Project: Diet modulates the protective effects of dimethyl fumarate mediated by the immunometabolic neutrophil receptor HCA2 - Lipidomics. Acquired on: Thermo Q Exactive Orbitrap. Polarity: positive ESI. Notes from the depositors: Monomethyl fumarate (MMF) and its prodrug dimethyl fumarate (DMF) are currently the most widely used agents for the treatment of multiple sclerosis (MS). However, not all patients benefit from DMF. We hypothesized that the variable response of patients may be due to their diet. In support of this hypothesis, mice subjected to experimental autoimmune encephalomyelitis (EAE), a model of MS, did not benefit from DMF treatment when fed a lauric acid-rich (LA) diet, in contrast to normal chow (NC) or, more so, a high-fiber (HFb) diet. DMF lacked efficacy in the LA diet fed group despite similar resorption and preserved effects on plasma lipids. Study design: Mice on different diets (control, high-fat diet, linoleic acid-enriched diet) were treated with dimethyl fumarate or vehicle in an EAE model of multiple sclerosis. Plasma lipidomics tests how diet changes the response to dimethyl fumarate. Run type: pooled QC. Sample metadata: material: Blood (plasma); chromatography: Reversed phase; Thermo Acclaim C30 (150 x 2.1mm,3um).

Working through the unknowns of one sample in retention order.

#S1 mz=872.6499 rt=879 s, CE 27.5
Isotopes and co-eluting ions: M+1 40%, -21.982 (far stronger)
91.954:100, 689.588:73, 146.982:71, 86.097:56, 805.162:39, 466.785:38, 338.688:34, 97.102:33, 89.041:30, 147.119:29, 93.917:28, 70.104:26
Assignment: Best ion formula, uncertain: C50H92NNaO7P+. This scan alone may not settle the call. Some main peaks are unassigned, so the spectrum may be mixed.

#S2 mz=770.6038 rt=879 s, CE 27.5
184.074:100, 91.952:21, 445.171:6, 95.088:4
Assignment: Likely formula C44H84NO7P ([M+H]+, ion C44H85NO7P+). Likely class: Glycerophospholipids. The spectrum may be mixed.
Peak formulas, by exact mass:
- m/z 184.074 C5H15NO4P+

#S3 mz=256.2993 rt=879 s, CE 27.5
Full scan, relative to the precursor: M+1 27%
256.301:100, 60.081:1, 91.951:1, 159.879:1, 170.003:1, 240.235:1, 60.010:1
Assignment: Best ion formula, uncertain: C17H38N+.

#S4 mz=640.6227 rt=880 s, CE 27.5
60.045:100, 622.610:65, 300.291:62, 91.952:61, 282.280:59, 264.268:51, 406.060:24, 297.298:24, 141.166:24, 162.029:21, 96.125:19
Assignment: Likely formula C40H81NO4 ([M+H]+, ion C40H82NO4+). This scan alone may not settle the call. The spectrum may be mixed.
Peak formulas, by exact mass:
- m/z 300.291 C18H38NO2+
- m/z 282.280 C18H36NO+
- m/z 264.268 C18H34N+
- m/z 60.045 C2H6NO+

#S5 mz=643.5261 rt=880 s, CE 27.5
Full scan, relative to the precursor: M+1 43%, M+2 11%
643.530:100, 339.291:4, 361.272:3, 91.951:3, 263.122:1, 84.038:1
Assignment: Best ion formula, uncertain: C39H72NaO5+.
Peak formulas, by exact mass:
- m/z 643.530 C39H72NaO5+ (precursor)
- m/z 361.272 C21H38NaO3+
- m/z 339.291 C21H39O3+

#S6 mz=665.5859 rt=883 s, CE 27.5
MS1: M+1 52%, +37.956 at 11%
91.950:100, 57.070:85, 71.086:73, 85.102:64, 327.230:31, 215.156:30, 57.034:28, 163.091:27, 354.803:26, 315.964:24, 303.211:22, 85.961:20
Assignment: Fragments with one fitting formula: 85.102 C6H13+, 71.086 C5H11+, 57.070 C4H9+, 57.034 C3H5O+.

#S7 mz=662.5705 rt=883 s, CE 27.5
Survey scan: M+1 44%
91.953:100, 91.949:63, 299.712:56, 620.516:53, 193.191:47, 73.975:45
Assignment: Likely inorganic or metal-containing ion.

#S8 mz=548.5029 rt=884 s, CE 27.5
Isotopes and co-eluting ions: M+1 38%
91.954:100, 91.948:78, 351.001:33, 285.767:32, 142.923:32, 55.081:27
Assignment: Likely inorganic or metal-containing ion.

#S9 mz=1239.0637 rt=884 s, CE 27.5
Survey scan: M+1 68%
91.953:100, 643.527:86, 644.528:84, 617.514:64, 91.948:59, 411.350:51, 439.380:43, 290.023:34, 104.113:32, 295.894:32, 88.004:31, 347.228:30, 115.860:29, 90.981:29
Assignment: The ion is C74H144NO12+. Another ion of the same compound would help confirm this. Some main peaks are unassigned, so the spectrum may be mixed.

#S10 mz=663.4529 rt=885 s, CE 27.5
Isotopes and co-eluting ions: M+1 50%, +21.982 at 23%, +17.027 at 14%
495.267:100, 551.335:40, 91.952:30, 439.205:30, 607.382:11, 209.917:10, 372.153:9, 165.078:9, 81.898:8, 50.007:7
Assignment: [M+H]+ of C42H63O4P; best candidate, uncertain: Tris(2,4-di-tert-butylphenyl)phosphate, CC(C)(C)c1ccc(OP(=O)(Oc2ccc(C(C)(C)C)cc2C(C)(C)C)Oc2ccc(C(C)(C)C)cc2C(C)(C)C)c(C(C)(C)C)c1. This scan alone may not settle the call.
Peak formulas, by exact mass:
- m/z 495.267 C30H40O4P+
- m/z 439.205 C26H32O4P+
Chance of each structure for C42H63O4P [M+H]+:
- Tris(2,4-di-tert-butylphenyl)phosphate, CC(C)(C)c1ccc(OP(=O)(Oc2ccc(C(C)(C)C)cc2C(C)(C)C)Oc2ccc(C(C)(C)C)cc2C(C)(C)C)c(C(C)(C)C)c1 (0.64)
- tris(3,5-ditert-butylphenyl) phosphate, CC(C)(C)c1cc(OP(=O)(Oc2cc(C(C)(C)C)cc(C(C)(C)C)c2)Oc2cc(C(C)(C)C)cc(C(C)(C)C)c2)cc(C(C)(C)C)c1 (0.06)
- something else (0.30)

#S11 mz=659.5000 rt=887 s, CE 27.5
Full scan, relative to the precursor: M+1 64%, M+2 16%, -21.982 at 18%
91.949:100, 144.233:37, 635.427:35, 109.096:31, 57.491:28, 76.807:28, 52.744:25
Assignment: The ion is C39H72KO5+. Another ion of the same compound would help confirm this. Some main peaks are unassigned, so the spectrum may be mixed.

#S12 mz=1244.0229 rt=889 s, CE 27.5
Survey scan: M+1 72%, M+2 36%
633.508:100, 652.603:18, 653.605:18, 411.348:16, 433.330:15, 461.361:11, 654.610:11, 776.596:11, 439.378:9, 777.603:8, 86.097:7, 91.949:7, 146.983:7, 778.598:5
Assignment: The ion is C74H140NaO12+. Some main peaks are unassigned, so the spectrum may be mixed.

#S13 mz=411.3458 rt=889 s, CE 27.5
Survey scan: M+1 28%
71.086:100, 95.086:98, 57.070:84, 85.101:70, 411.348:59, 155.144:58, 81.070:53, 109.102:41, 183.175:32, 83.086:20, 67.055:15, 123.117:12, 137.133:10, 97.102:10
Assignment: Best ion formula, uncertain: C25H47O4+.
Peak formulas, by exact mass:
- m/z 411.348 C25H47O4+ (precursor)
- m/z 183.175 C12H23O+
- m/z 155.144 C10H19O+
- m/z 137.133 C10H17+
- m/z 123.117 C9H15+
- m/z 109.102 C8H13+
- m/z 97.102 C7H13+
- m/z 95.086 C7H11+
- m/z 85.101 C6H13+
- m/z 83.086 C6H11+
- m/z 81.070 C6H9+
- m/z 71.086 C5H11+
- m/z 67.055 C5H7+
- m/z 57.070 C4H9+

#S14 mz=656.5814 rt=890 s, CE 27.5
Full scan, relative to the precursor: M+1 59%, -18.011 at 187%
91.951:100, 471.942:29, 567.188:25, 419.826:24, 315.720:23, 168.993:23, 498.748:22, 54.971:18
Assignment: Likely inorganic or metal-containing ion.

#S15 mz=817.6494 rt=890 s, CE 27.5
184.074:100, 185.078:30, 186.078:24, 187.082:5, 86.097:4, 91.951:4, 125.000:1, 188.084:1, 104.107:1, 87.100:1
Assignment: [M+H]+ of PC 38:1, C46H90NO8P. The selected precursor is its M+1 isotope peak. The spectrum may be mixed.

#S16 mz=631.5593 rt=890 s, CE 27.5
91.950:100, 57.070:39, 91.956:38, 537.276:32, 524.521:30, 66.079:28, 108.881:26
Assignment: Likely inorganic or metal-containing ion.

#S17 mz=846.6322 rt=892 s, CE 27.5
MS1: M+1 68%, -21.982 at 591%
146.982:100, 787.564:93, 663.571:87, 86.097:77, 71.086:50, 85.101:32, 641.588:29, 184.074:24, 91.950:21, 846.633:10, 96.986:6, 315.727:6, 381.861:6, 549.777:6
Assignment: Likely the lipid PC O-40:4 (C48H90NO7P, [M+Na]+). Another ion of the same compound would help confirm this.
Peak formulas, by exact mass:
- m/z 846.633 C48H90NNaO7P+ (precursor)
- m/z 787.564 C45H81NaO7P+
- m/z 146.982 C2H5NaO4P+
- m/z 86.097 C5H12N+
- m/z 85.101 C6H13+
- m/z 71.086 C5H11+

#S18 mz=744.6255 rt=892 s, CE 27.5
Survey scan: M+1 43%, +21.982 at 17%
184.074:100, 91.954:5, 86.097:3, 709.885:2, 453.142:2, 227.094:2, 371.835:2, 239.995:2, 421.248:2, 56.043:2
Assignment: Tentatively the lipid PC O-35:0 (C43H88NO7P, [M+H-H2O]+).
Peak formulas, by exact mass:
- m/z 184.074 C5H15NO4P+

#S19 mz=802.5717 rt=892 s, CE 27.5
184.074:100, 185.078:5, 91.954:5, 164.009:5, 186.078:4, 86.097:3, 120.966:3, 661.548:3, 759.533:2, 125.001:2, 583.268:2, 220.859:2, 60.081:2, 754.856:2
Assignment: Best ion formula, uncertain: C45H82NNaO7P+. Another ion of the same compound would help confirm this. The spectrum may be mixed.
Peak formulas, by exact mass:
- m/z 164.009 C2H8NNaO4P+

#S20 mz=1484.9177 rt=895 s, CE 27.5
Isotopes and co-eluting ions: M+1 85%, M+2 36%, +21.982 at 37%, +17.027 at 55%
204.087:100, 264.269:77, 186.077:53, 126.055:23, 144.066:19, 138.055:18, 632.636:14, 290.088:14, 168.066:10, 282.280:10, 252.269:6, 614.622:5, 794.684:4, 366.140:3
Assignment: [M+H]+ of C73H133N3O27; a weak lead is CCCCCCCCCCCCCC=CC(O)C(COC1OC(CO)C(OC2OC(CO)C(OC3OC(CO)C(O)C(O)C3NC(C)=O)C(OC3(C(=O)O)CC(O)C(NC(=O)CO)C(C(O)C(O)CO)O3)C2O)C(O)C1O)NC(=O)CCCCCCCCCCCCCCCCCCCCCCC or something close to it.
Peak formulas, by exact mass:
- m/z 290.088 C11H16NO8+
- m/z 282.280 C18H36NO+
- m/z 264.269 C18H34N+
- m/z 252.269 C17H34N+
- m/z 204.087 C8H14NO5+
- m/z 186.077 C8H12NO4+
- m/z 168.066 C8H10NO3+
- m/z 144.066 C6H10NO3+
- m/z 138.055 C7H8NO2+
- m/z 126.055 C6H8NO2+
Chance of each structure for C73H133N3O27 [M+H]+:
- CCCCCCCCCCCCCC=CC(O)C(COC1OC(CO)C(OC2OC(CO)C(OC3OC(CO)C(O)C(O)C3NC(C)=O)C(OC3(C(=O)O)CC(O)C(NC(=O)CO)C(C(O)C(O)CO)O3)C2O)C(O)C1O)NC(=O)CCCCCCCCCCCCCCCCCCCCCCC (0.56)
- something else (0.44)

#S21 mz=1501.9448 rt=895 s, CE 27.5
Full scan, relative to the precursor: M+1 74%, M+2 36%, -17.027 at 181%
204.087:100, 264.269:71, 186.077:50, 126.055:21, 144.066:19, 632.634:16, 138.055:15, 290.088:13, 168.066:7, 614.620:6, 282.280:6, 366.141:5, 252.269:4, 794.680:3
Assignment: Likely formula C73H133N3O27 ([M+NH4]+, ion C73H137N4O27+). Another ion of the same compound would help confirm this.
Peak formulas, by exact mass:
- m/z 366.141 C14H24NO10+
- m/z 290.088 C11H16NO8+
- m/z 282.280 C18H36NO+
- m/z 264.269 C18H34N+
- m/z 204.087 C8H14NO5+
- m/z 186.077 C8H12NO4+
- m/z 168.066 C8H10NO3+
- m/z 144.066 C6H10NO3+
- m/z 138.055 C7H8NO2+
- m/z 126.055 C6H8NO2+

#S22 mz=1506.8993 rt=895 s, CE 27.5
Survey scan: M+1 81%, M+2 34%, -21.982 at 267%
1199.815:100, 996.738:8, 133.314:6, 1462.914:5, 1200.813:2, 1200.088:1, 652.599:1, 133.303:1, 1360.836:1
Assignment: [M+Na]+ of C73H133N3O27; a weak lead is CCCCCCCCCCCCCC=CC(O)C(COC1OC(CO)C(OC2OC(CO)C(OC3OC(CO)C(O)C(O)C3NC(C)=O)C(OC3(C(=O)O)CC(O)C(NC(=O)CO)C(C(O)C(O)CO)O3)C2O)C(O)C1O)NC(=O)CCCCCCCCCCCCCCCCCCCCCCC or something close to it.
Peak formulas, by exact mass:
- m/z 1462.914 C72H133N3NaO25+
Chance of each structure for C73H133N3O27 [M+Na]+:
- CCCCCCCCCCCCCC=CC(O)C(COC1OC(CO)C(OC2OC(CO)C(OC3OC(CO)C(O)C(O)C3NC(C)=O)C(OC3(C(=O)O)CC(O)C(NC(=O)CO)C(C(O)C(O)CO)O3)C2O)C(O)C1O)NC(=O)CCCCCCCCCCCCCCCCCCCCCCC (0.21)
- something else (0.79)

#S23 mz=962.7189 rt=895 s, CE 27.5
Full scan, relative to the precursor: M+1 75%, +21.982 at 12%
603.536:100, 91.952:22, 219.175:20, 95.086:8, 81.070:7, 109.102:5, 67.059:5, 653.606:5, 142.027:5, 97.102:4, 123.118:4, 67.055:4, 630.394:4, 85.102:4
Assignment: Fragments with one fitting formula: 109.102 C8H13+, 95.086 C7H11+, 81.070 C6H9+.

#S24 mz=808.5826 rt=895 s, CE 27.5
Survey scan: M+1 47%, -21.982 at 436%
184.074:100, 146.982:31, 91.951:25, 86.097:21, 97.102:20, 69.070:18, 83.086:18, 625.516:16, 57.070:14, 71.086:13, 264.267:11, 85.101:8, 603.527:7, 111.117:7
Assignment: Best ion formula, uncertain: C46H83NO8P+. Likely class: Glycerophospholipids.
Peak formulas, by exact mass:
- m/z 184.074 C5H15NO4P+
- m/z 111.117 C8H15+
- m/z 97.102 C7H13+
- m/z 86.097 C5H12N+
- m/z 85.101 C6H13+
- m/z 83.086 C6H11+
- m/z 71.086 C5H11+
- m/z 69.070 C5H9+
- m/z 57.070 C4H9+

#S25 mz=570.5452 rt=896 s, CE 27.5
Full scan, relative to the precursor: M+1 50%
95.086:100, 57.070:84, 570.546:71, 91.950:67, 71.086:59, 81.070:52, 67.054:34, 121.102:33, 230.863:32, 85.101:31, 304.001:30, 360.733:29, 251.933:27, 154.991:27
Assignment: Fragments with one fitting formula: 121.102 C9H13+, 95.086 C7H11+, 85.101 C6H13+, 81.070 C6H9+, 71.086 C5H11+, 67.054 C5H7+, 57.070 C4H9+.

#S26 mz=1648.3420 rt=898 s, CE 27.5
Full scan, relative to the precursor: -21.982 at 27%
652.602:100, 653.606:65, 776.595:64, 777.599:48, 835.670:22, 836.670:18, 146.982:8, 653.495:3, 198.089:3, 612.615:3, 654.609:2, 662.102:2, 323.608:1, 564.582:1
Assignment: The ion is C94H186N4NaO12P2+. Another ion of the same compound would help confirm this. Some main peaks are unassigned, so the spectrum may be mixed.

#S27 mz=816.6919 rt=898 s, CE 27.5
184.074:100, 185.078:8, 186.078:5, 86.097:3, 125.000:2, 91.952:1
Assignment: Best ion formula, uncertain: C46H95N3O6P+. Another ion of the same compound would help confirm this. The spectrum may be mixed.
Peak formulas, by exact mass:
- m/z 184.074 C5H15NO4P+

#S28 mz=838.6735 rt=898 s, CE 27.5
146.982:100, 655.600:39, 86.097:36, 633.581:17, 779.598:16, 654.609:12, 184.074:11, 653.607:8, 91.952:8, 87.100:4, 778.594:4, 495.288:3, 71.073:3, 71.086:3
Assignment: Best ion formula, uncertain: C46H94N3NaO6P+. Another ion of the same compound would help confirm this. The spectrum may be mixed.
Peak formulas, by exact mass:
- m/z 146.982 C2H5NaO4P+
- m/z 86.097 C5H12N+

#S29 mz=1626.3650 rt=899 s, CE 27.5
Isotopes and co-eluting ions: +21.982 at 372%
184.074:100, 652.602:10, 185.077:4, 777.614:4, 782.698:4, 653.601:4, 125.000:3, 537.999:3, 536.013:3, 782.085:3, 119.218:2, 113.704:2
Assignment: Likely the lipid SM 42:2;O2 (C47H93N2O6P, [2M+H]+). Another ion of the same compound would help confirm this.
Peak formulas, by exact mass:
- m/z 184.074 C5H15NO4P+
